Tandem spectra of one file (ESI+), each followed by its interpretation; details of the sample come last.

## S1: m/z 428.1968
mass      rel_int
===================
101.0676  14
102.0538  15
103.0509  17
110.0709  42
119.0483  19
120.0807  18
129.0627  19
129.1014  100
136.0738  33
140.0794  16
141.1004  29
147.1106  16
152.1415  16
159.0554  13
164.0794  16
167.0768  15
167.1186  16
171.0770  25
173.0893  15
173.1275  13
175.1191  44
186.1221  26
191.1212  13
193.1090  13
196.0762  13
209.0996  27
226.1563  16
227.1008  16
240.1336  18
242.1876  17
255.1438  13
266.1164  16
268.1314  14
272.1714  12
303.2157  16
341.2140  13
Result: Low-mass fragments fit 102.0538 C4H8NO2+. No formula scored well. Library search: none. RT 3.0 min.

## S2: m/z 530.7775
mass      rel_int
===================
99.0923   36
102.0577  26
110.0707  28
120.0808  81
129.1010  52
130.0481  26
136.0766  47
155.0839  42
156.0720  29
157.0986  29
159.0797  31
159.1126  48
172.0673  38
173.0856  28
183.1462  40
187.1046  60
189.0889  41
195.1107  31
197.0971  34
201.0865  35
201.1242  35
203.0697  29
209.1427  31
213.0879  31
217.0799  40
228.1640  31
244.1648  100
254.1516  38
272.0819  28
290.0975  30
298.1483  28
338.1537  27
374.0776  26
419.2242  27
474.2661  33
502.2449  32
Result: Low-mass fragments fit 155.0839 C12H11+, 110.0707 C5H8N3+. Commonly read as 110.0707 (histidine immonium), though other structures fit. No formula scored well. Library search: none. RT 3.0 min.

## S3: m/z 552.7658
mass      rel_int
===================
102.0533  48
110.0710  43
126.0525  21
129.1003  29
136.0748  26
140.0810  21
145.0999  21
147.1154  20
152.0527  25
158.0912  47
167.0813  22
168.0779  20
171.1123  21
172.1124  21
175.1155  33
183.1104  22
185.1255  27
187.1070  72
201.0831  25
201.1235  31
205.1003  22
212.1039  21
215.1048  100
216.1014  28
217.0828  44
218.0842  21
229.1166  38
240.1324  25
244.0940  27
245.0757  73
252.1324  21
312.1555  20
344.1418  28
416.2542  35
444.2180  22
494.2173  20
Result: Low-mass fragments fit 158.0912 C6H12N3O2+, 147.1154 C11H15+, 145.0999 C11H13+, 140.0810 C6H10N3O+. No formula scored well. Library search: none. RT 3.1 min.

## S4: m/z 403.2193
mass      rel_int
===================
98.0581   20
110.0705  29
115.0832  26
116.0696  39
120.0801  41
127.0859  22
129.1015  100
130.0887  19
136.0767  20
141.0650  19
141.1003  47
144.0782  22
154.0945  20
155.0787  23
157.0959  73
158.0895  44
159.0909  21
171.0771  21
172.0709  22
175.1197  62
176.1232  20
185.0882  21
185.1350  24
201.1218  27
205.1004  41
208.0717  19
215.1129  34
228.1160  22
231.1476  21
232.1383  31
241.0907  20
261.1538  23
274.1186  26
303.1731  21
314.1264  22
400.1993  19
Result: Low-mass fragments fit 141.0650 C6H9N2O2+, 127.0859 C6H11N2O+, 116.0696 C5H10NO2+, 110.0705 C5H8N3+. Commonly read as 110.0705 (histidine immonium), though other structures fit. No formula scored well. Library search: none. RT 3.1 min.

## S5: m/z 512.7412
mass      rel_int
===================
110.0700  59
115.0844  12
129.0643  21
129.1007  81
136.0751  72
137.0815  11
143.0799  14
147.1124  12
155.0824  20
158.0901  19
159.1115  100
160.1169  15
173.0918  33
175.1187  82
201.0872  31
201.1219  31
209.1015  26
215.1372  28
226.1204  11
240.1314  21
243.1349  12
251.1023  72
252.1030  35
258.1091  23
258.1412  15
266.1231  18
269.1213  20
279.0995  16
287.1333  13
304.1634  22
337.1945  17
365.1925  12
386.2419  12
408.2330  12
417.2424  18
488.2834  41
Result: Low-mass fragments fit 143.0799 C6H11N2O2+, 136.0751 C8H10NO+, 110.0700 C5H8N3+. Commonly read as 136.0751 (tyrosine immonium), 110.0700 (histidine immonium), though other structures fit. No formula scored well. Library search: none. RT 3.2 min.

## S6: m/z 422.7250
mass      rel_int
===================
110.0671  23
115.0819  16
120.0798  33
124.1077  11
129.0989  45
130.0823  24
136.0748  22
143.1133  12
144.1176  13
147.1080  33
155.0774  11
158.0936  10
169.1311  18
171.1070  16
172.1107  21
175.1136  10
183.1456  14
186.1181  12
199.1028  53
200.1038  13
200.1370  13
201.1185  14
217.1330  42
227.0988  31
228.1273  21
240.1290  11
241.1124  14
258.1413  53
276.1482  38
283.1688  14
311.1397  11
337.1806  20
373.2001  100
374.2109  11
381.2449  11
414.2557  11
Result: Low-mass fragments fit 172.1107 C12H14N+. No formula scored well. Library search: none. RT 3.5 min.

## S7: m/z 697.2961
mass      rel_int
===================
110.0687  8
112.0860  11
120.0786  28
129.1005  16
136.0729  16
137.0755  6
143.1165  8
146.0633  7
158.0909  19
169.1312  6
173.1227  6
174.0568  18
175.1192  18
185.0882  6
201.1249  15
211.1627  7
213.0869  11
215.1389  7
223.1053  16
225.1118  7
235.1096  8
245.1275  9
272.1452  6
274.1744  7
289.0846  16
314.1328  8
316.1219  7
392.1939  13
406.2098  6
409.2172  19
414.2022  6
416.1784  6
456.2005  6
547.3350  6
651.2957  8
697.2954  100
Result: Low-mass fragments fit 158.0909 C6H12N3O2+, 112.0860 C5H10N3+. No formula scored well. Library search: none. RT 3.7 min.

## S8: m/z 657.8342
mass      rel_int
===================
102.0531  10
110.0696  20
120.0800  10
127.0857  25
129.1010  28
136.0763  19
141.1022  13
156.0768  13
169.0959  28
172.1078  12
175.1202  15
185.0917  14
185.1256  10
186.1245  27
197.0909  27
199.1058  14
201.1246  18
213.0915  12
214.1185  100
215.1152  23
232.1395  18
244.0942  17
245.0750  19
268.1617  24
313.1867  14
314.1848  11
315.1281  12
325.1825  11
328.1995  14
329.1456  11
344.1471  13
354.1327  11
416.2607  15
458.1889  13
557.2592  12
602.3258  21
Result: Low-mass fragments fit 141.1022 C7H13N2O+. No formula scored well. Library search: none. RT 3.7 min.

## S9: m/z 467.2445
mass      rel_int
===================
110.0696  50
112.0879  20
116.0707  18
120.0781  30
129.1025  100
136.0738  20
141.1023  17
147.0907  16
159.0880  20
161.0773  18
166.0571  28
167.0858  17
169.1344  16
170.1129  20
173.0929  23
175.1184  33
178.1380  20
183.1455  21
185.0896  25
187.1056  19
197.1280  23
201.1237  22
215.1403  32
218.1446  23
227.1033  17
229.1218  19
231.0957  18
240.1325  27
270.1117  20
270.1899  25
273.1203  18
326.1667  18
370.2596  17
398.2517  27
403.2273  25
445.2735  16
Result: Losses from the precursor: CH2O2 + H2O to 403.2273. Low-mass fragments fit 147.0907 C9H11N2+, 141.1023 C7H13N2O+, 116.0707 C5H10NO2+. No formula scored well. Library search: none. RT 3.9 min.

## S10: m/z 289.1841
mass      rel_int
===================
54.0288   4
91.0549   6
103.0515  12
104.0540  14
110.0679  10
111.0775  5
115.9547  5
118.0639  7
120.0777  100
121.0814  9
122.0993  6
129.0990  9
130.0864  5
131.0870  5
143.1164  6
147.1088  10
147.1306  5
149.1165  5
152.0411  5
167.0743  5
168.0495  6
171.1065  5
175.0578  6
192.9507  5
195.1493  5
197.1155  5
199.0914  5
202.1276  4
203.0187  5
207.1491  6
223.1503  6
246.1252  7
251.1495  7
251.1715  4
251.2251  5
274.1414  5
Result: No formula scored well. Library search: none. RT 3.9 min.

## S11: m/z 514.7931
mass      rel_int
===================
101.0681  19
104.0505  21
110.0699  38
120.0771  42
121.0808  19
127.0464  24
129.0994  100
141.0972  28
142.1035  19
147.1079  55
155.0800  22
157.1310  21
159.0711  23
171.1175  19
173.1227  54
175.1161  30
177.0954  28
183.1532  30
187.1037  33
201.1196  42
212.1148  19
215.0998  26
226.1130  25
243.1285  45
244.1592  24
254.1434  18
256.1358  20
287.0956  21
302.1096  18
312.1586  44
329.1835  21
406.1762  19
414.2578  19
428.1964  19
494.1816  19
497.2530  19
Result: Low-mass fragments fit 110.0699 C5H8N3+. Commonly read as 110.0699 (histidine immonium), though other structures fit. No formula scored well. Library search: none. RT 3.9 min.

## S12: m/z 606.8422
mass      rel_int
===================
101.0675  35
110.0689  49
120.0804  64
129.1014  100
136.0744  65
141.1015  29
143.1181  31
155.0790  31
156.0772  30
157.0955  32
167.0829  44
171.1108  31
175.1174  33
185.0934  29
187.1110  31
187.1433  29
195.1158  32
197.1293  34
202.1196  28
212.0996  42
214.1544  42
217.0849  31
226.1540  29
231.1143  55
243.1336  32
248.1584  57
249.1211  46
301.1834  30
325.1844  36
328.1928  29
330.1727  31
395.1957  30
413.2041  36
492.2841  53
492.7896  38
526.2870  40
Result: No formula scored well. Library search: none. RT 4.0 min.

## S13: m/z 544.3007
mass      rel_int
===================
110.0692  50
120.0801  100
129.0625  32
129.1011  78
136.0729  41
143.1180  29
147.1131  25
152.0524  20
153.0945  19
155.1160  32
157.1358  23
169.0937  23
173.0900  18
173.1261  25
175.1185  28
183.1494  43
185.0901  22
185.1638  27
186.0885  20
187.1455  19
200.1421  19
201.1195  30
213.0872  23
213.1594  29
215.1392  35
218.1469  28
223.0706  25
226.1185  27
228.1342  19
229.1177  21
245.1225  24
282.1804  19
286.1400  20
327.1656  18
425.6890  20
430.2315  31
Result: Low-mass fragments fit 143.1180 C7H15N2O+. No formula scored well. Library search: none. RT 4.0 min.

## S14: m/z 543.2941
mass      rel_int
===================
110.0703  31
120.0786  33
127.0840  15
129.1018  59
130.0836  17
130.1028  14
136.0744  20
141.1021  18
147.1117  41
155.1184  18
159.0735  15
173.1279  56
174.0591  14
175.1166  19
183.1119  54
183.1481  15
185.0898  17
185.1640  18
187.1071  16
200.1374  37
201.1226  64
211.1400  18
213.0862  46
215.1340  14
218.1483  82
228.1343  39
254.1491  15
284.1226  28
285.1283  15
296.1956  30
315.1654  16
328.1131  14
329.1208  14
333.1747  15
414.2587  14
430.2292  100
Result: Low-mass fragments fit 147.1117 C6H15N2O2+, 141.1021 C7H13N2O+, 110.0703 C5H8N3+. Commonly read as 110.0703 (histidine immonium), though other structures fit. No formula scored well. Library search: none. RT 4.0 min.

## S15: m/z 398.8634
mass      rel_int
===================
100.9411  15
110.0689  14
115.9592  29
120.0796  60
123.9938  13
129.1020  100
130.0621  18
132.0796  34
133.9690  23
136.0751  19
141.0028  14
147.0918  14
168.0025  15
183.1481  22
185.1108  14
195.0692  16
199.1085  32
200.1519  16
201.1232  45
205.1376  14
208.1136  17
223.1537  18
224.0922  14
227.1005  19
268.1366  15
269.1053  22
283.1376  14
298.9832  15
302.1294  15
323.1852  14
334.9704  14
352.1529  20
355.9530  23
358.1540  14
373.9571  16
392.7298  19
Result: Low-mass fragments fit 136.0751 C8H10NO+, 132.0796 C9H10N+. Commonly read as 136.0751 (tyrosine immonium), though other structures fit. No formula scored well. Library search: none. RT 4.0 min.

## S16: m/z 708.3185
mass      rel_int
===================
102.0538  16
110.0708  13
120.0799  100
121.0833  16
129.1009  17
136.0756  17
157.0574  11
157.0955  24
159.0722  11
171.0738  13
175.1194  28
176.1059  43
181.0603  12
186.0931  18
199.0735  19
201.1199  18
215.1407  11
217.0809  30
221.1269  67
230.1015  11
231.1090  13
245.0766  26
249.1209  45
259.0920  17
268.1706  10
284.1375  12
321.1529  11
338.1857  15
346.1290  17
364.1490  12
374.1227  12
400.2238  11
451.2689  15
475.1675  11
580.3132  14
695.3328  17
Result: Low-mass fragments fit 136.0756 C8H10NO+, 102.0538 C4H8NO2+. Commonly read as 136.0756 (tyrosine immonium), though other structures fit. No formula scored well. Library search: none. RT 4.1 min.

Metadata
Organism: Homo sapiens
Instrument: maXis
Method: aqueous extract, maXis
Material: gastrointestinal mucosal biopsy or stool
Title: Human dataset
Tags: Human, Gastrointestinal tract
Repository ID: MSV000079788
